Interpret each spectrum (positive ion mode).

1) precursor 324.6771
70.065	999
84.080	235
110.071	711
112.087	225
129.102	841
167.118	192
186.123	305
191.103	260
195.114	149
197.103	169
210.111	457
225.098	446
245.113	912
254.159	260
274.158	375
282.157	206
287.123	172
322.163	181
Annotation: By mass alone: 84.080 C5H10N+, 70.065 C4H8N+. Commonly read as 84.080 (lysine or pipecolate immonium), 70.065 (proline immonium), though other structures fit. Elutes at 2.3 min.

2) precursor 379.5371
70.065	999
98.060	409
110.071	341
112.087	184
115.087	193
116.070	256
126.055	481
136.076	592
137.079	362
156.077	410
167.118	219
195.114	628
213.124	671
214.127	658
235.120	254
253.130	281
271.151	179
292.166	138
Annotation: By mass alone: 116.070 C5H10NO2+, 115.087 C5H11N2O+, 70.065 C4H8N+. Commonly read as 70.065 (proline immonium), though other structures fit. Elutes at 2.2 min.

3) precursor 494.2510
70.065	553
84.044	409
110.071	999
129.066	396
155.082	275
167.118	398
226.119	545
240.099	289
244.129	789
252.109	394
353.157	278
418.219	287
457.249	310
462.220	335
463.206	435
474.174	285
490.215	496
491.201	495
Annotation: Precursor loses CH5N to 463.206, CH4O to 462.220. By mass alone: 70.065 C4H8N+. Commonly read as 70.065 (proline immonium), though other structures fit. Elutes at 2.2 min.

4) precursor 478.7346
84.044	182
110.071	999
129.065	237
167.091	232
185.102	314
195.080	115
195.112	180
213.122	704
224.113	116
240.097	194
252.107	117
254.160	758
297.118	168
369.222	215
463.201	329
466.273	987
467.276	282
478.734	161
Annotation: No confident match or formula. Elutes at 2.4 min.

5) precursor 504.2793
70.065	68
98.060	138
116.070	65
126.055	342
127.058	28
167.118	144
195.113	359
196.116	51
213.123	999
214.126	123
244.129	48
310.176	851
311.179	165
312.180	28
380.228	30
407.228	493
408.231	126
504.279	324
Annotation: [M+H]+ of C25H37N5O6; probably O=C(O)C1CCCN1C(=O)C1CCCN1C(=O)C1CCCN1C(=O)C1CCCN1C(=O)C1CCCN1 or a near isomer. Elutes at 2.3 min.
Peak formulas, by exact mass: 504.279 = C25H38N5O6+ (precursor) | 407.228 = C20H31N4O5+ (C5H7NO lost) | 244.129 = C10H18N3O4+ | 213.123 = C10H17N2O3+ | 195.113 = C10H15N2O2+ | 167.118 = C9H15N2O+ | 126.055 = C6H8NO2+ | 116.070 = C5H10NO2+ | 98.060 = C5H8NO+ | 70.065 = C4H8N+
Chance of each structure for C25H37N5O6 [M+H]+: O=C(O)C1CCCN1C(=O)C1CCCN1C(=O)C1CCCN1C(=O)C1CCCN1C(=O)C1CCCN1, p=77% | not listed, p=23%

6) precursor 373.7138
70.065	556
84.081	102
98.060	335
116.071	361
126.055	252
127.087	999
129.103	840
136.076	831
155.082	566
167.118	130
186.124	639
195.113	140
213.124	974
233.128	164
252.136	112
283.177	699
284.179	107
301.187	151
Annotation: By mass alone: 116.071 C5H10NO2+, 84.081 C5H10N+, 70.065 C4H8N+. Commonly read as 70.065 (proline immonium), though other structures fit. Elutes at 2.1 min.

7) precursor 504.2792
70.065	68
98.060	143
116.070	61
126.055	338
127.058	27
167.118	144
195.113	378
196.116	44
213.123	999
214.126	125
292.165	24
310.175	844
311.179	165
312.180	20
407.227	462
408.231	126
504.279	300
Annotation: [M+H]+ of C25H37N5O6; probably O=C(O)C1CCCN1C(=O)C1CCCN1C(=O)C1CCCN1C(=O)C1CCCN1C(=O)C1CCCN1 or a near isomer. Elutes at 2.3 min.
Peak formulas, by exact mass: 504.279 = C25H38N5O6+ (precursor) | 407.227 = C20H31N4O5+ (C5H7NO lost) | 213.123 = C10H17N2O3+ | 195.113 = C10H15N2O2+ | 167.118 = C9H15N2O+ | 126.055 = C6H8NO2+ | 116.070 = C5H10NO2+ | 98.060 = C5H8NO+ | 70.065 = C4H8N+
Chance of each structure for C25H37N5O6 [M+H]+: O=C(O)C1CCCN1C(=O)C1CCCN1C(=O)C1CCCN1C(=O)C1CCCN1C(=O)C1CCCN1, p=77% | not listed, p=23%

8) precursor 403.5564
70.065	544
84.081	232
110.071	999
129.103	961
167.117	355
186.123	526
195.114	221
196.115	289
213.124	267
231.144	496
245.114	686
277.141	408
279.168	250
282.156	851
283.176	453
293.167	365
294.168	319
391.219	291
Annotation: By mass alone: 84.081 C5H10N+, 70.065 C4H8N+. Commonly read as 84.081 (lysine or pipecolate immonium), 70.065 (proline immonium), though other structures fit. Elutes at 2.1 min.

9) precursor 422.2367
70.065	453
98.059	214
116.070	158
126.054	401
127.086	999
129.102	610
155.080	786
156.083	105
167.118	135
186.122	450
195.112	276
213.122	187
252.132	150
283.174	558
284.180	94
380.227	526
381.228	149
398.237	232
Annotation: Precursor loses C2H2O to 380.227. By mass alone: 116.070 C5H10NO2+, 70.065 C4H8N+. Commonly read as 70.065 (proline immonium), though other structures fit. Elutes at 2.6 min.

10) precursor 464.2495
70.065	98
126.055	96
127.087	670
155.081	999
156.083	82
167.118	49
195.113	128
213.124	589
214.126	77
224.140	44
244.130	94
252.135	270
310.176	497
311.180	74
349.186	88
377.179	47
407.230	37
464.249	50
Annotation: [M+H]+ of C22H33N5O6; probably NCC(=O)N1CCCC1C(=O)N1CCCC1C(=O)N1CCCC1C(=O)N1CCCC1C(=O)O or a near isomer. Class: Polypeptides. Elutes at 2.2 min.
Peak formulas, by exact mass: 464.249 = C22H34N5O6+ (precursor) | 377.179 = C18H25N4O5+ (C4H9NO lost) | 349.186 = C17H25N4O4+ (C5H9NO2 lost) | 252.135 = C12H18N3O3+ | 244.130 = C10H18N3O4+ | 224.140 = C11H18N3O2+ | 213.124 = C10H17N2O3+ | 195.113 = C10H15N2O2+ | 167.118 = C9H15N2O+ | 127.087 = C6H11N2O+ | 126.055 = C6H8NO2+ | 70.065 = C4H8N+
Chance of each structure for C22H33N5O6 [M+H]+: NCC(=O)N1CCCC1C(=O)N1CCCC1C(=O)N1CCCC1C(=O)N1CCCC1C(=O)O, p=73% | not listed, p=27%

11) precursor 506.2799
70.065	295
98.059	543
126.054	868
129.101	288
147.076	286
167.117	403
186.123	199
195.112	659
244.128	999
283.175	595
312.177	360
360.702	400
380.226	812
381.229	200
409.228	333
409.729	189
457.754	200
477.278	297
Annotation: By mass alone: 147.076 C5H11N2O3+, 70.065 C4H8N+. Commonly read as 70.065 (proline immonium), though other structures fit. Elutes at 2.5 min.

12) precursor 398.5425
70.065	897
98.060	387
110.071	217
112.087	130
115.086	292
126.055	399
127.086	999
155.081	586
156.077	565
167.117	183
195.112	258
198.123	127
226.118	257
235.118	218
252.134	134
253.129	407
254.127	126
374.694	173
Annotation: By mass alone: 115.086 C5H11N2O+, 70.065 C4H8N+. Commonly read as 70.065 (proline immonium), though other structures fit. Elutes at 2.4 min.

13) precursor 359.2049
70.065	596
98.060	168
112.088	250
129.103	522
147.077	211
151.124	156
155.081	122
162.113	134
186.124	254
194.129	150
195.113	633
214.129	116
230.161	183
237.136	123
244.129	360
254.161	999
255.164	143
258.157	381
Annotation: Precursor loses C5H7NO3 to 230.161. By mass alone: 70.065 C4H8N+. Commonly read as 70.065 (proline immonium), though other structures fit. Elutes at 2.2 min.

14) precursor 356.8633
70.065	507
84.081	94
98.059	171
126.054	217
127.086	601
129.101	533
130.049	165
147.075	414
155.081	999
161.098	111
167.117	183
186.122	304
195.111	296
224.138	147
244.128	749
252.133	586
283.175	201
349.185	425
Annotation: By mass alone: 147.075 C5H11N2O3+, 84.081 C5H10N+, 70.065 C4H8N+. Commonly read as 70.065 (proline immonium), though other structures fit. Elutes at 2.5 min.

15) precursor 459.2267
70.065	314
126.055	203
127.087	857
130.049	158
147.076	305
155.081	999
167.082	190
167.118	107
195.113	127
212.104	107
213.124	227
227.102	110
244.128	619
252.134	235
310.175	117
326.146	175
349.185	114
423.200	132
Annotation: By mass alone: 70.065 C4H8N+. Commonly read as 70.065 (proline immonium), though other structures fit. Formula candidates: C23H31N4O6+ (score 0.09, explains 97%). Elutes at 2.3 min.

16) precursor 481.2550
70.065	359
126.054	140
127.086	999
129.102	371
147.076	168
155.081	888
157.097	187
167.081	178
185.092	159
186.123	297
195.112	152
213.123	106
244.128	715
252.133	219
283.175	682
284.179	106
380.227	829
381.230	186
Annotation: By mass alone: 70.065 C4H8N+. Commonly read as 70.065 (proline immonium), though other structures fit. Elutes at 2.6 min.

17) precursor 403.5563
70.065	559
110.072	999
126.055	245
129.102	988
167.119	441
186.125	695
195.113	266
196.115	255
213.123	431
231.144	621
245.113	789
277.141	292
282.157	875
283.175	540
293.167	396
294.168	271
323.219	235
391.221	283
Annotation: By mass alone: 70.065 C4H8N+. Commonly read as 70.065 (proline immonium), though other structures fit. Elutes at 2.1 min.

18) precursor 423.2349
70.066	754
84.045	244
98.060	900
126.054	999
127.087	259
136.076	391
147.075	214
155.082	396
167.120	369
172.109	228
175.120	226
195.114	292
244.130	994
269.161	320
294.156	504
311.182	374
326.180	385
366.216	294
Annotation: By mass alone: 147.075 C5H11N2O3+, 70.066 C4H8N+. Commonly read as 70.066 (proline immonium), though other structures fit. Elutes at 2.2 min.

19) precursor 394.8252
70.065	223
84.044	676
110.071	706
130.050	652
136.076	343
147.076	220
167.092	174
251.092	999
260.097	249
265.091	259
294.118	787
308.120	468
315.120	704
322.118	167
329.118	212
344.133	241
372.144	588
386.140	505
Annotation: By mass alone: 70.065 C4H8N+. Commonly read as 70.065 (proline immonium), though other structures fit. Elutes at 2.1 min.

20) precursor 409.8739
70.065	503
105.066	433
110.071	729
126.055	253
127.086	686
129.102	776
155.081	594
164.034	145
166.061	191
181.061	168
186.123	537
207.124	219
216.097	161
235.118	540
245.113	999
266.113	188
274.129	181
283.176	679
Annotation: By mass alone: 70.065 C4H8N+. Commonly read as 70.065 (proline immonium), though other structures fit. Elutes at 2.3 min.

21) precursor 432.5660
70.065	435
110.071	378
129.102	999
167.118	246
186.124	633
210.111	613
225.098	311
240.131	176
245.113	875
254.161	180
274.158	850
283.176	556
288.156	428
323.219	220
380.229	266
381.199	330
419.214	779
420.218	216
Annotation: By mass alone: 70.065 C4H8N+. Commonly read as 70.065 (proline immonium), though other structures fit. Elutes at 2.3 min.

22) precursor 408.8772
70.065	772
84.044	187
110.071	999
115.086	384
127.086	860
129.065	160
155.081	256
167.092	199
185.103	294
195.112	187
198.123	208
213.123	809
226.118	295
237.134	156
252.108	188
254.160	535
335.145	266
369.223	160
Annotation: By mass alone: 115.086 C5H11N2O+, 70.065 C4H8N+. Commonly read as 70.065 (proline immonium), though other structures fit. Elutes at 2.4 min.

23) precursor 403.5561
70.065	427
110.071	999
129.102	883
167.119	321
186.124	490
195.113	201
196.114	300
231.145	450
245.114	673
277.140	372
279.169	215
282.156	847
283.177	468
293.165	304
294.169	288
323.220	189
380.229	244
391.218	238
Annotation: By mass alone: 70.065 C4H8N+. Commonly read as 70.065 (proline immonium), though other structures fit. Elutes at 2.2 min.

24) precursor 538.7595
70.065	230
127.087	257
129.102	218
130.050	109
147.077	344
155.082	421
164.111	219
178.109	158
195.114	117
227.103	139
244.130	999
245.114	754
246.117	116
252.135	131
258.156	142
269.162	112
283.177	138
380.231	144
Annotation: By mass alone: 70.065 C4H8N+. Commonly read as 70.065 (proline immonium), though other structures fit. Elutes at 2.2 min.

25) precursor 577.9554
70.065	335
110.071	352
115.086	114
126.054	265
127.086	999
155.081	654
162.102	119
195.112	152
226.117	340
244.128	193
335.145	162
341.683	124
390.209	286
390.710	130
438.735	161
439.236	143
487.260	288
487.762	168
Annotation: By mass alone: 115.086 C5H11N2O+, 70.065 C4H8N+. Commonly read as 70.065 (proline immonium), though other structures fit. Elutes at 2.5 min.

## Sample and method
Organism: Homo sapiens
MS platform: maXis
Study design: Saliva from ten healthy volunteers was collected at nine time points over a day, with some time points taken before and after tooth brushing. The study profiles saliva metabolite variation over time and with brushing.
Sample: material: saliva; extract: methanol; method: Vials; time: time point 9; treatment: after tooth brushing
Dataset: SEED - Saliva Metabolomics
